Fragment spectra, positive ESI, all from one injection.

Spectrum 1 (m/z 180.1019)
strong (>30%): 122.060 [C7H8NO+] 136.076 [C8H10NO+] 164.070 [C9H10NO2+]
medium (5-30%): 70.066 [C4H8N+] 81.034 [C5H5O+] 86.007 91.055 [C7H7+] 94.066 [C6H8N+] 95.050 [C6H7O+] 110.060 [C6H8NO+] 118.065 [C8H8N+] 119.049 [C8H7O+] 121.065 [C8H9O+] 123.044 [C7H7O2+] 123.055 137.071 140.070 [C7H10NO2+] 140.081 146.097 154.072 154.086 [C8H12NO2+] 164.016 164.082 164.107 164.127 165.038 165.054 167.044
Identity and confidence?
C10H14NO2+; most likely C10H13NO2 as [M+H]+. No structure assigned. Retention time: 288 s.

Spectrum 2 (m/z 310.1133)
strong (>30%): 136.062 142.050 [C6H8NO3+]
medium (5-30%): 72.045 [C3H6NO+] 84.045 [C4H6NO+] 85.029 [C4H5O2+] 91.055 [C7H7+] 96.045 [C5H6NO+] 97.029 [C5H5O2+] 98.061 [C5H8NO+] 112.040 [C5H6NO2+] 113.024 [C5H5O3+] 114.055 [C5H8NO2+] 120.081 [C8H10N+] 124.040 [C6H6NO2+] 125.024 [C6H5O3+] 132.066 [C5H10NO3+] 132.081 [C9H10N+] 157.050 [C7H9O4+] 160.060 [C6H10NO4+] 166.086 [C9H12NO2+] 169.049 [C8H9O4+] 178.071 [C6H12NO5+] 187.060 [C8H11O5+] 202.071 [C8H12NO5+] 250.092 [C9H16NO7+] 264.123 268.103 [C9H18NO8+] 292.117
Which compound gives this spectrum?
Ion formula probably C11H20NO9+. Another ion of the same compound would help confirm this. Retention time: 290 s.

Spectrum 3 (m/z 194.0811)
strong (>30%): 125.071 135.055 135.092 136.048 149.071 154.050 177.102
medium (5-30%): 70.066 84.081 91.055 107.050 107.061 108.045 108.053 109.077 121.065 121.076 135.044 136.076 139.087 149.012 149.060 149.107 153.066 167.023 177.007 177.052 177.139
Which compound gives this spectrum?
Ion formula C10H12NO3+; adduct and structure open. Another ion of the same compound would help confirm this. Much of the strong signal is not assigned to this ion. Retention time: 291 s.

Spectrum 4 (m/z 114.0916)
strong (>30%): 72.081 [C4H10N+]
medium (5-30%): 91.058 114.092 [C6H12NO+ precursor]
weak (<5%): 96.053
What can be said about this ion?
Ion formula probably C6H12NO+. Retention time: 294 s.
Ranked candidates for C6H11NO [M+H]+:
1-(2,3-dimethylaziridin-1-yl)ethanone, CC(=O)N1C(C)C1C, p=0.14
N-acetylpyrrolidine, CC(=O)N1CCCC1, p=0.07
1-(2,2-dimethylaziridin-1-yl)ethanone, CC(=O)N1CC1(C)C, p=0.04
none of these, p=0.75

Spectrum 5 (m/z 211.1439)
strong (>30%): 70.066 [C4H8N+] 86.097 [C5H12N+] 211.144 [C11H19N2O2+ precursor]
medium (5-30%): 84.960 98.060 [C5H8NO+] 114.091 [C6H12NO+] 138.128 [C9H16N+] 152.070 [C8H10NO2+] 166.050 182.997 183.149 [C10H19N2O+] 193.098 193.133 [C11H17N2O+] 201.007
weak (<5%): 72.045 [C3H6NO+] 81.070 [C6H9+] 91.055 [C7H7+] 102.970 120.981 124.076 [C7H10NO+] 127.087 [C6H11N2O+] 134.060 [C8H8NO+] 140.071 [C7H10NO2+] 150.091 [C9H12NO+] 151.086 [C8H11N2O+] 154.074 155.154 [C9H19N2+] 167.117 [C9H15N2O+]
Annotation?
[M+H]+ of C11H18N2O2; a weak lead is Cyclo(proline-leucine), CC(C)CC1NC(=O)C2CCCN2C1=O or something close to it. Class: Carboxylic acids and derivatives. Retention time: 298 s.
Ranked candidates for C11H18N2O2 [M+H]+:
Cyclo(proline-leucine), CC(C)CC1NC(=O)C2CCCN2C1=O, p=0.61
none of these, p=0.39

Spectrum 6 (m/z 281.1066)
strong (>30%): 123.079 [C6H9N3+•] 281.106 [C12H17N4O2S+ precursor]
medium (5-30%): 81.045 [C4H5N2+] 122.071 [C6H8N3+] 165.077 [C7H9N4O+]
weak (<5%): 82.053
Which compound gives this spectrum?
Tentatively Cc1ncc(Cn2c(C)c(CCO)sc2=O)c(N)n1 (C12H16N4O2S, [M+H]+). Retention time: 300 s.
Ranked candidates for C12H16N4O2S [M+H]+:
Cc1ncc(Cn2c(C)c(CCO)sc2=O)c(N)n1, p=0.66
none of these, p=0.34

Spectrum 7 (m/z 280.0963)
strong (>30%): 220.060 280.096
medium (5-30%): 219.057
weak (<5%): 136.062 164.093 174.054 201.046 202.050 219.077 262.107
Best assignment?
Likely calcium adduct ion: CaC11H18N3O3+. Retention time: 300 s.

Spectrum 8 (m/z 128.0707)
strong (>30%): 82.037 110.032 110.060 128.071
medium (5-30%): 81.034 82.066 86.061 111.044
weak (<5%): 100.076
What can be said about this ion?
Ion formula C6H10NO2+; adduct and structure open. This scan alone may not settle the call. Retention time: 308 s.

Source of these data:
Species: Streptomyces sp. 11-1-2
Mass spectrometer: Q Exactive
Preparation in this study: Agar plate cultures extracted with ethyl acetate, dried, redissolved in methanol; Vanquish UHPLC, C18 column, water/acetonitrile with formic acid gradient, Q Exactive Orbitrap, mixed polarity mode.
Strain: 11-1-2
Genotype: wild type
Time: 14 days
Material: agar culture ethyl acetate extract
Medium: modified maltose-yeast extract-malt extract agar
Data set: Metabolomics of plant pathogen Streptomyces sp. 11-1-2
Tags: Streptomyces, Phytotoxin, Plant pathogen, metabolomics
Accession: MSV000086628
